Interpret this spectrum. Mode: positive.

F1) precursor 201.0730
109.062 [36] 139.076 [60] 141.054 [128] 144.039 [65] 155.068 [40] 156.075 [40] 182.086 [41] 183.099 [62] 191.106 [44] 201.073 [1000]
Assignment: Mass differences fit CH2O2 to 155.068. No formula scored well. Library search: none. Retention 0.8 min.

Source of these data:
Mass spectrometer: maXis
Study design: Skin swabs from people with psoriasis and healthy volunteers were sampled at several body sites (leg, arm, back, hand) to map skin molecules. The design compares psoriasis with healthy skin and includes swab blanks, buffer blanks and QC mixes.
This injection: run type: blank
Dataset: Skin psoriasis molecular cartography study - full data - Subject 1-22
